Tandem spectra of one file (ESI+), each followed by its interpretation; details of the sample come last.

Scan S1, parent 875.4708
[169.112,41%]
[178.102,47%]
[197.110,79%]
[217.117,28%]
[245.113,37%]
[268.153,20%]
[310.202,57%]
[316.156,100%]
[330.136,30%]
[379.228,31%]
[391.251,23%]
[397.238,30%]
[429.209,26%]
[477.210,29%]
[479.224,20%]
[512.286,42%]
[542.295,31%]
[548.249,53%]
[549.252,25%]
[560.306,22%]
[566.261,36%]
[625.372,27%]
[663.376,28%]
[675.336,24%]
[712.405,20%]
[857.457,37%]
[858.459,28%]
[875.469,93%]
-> Precursor loses H2O to 857.457. No confident formula. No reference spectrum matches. It comes off at 0.4 min.

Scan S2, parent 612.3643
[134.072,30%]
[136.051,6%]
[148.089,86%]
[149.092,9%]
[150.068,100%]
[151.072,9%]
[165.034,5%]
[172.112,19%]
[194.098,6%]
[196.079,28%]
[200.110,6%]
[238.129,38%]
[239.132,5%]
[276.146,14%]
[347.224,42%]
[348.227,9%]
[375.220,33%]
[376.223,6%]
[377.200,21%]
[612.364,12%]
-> By mass alone: 172.112 C12H14N+, 134.072 C7H8N3+. No confident formula. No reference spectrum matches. It comes off at 0.5 min.

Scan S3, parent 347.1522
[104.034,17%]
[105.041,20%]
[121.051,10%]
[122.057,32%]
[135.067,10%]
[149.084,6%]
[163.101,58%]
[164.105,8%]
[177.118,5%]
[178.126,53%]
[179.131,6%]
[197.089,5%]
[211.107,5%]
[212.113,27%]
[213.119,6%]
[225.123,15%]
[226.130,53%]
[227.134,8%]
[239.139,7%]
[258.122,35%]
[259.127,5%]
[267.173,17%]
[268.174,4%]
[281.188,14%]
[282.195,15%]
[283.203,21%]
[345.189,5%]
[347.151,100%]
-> By mass alone: 135.067 C6H7N4+, 121.051 C5H5N4+, 104.034 C3H6NO3+. No confident formula. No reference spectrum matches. It comes off at 0.6 min.

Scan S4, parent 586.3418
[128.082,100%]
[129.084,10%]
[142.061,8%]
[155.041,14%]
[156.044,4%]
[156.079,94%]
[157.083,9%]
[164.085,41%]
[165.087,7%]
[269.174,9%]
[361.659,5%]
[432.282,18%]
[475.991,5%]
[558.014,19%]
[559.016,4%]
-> By mass alone: 142.061 C5H8N3O2+, 128.082 C5H10N3O+. No confident formula. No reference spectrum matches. It comes off at 2.2 min.

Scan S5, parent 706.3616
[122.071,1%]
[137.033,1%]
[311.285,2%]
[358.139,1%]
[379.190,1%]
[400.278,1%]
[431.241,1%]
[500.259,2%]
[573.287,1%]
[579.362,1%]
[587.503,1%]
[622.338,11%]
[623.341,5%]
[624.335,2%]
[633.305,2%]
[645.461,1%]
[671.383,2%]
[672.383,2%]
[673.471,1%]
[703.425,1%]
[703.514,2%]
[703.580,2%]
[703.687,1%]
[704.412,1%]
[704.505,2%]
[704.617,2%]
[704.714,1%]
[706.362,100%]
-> By mass alone: 122.071 C6H8N3+. No confident formula. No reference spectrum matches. It comes off at 7.2 min.

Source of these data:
Source: Moorena bouillonii
Mass spectrometer: impact HD
Sample: material: cyanobacterial biomass; setting: Saipan; shrimp association: shrimp; latitude and longitude as deposited: 15.16 N, 145.76 E; extract: dichloromethane-methanol (2:1)
Title: Moorena bouillonii extracts
Accession: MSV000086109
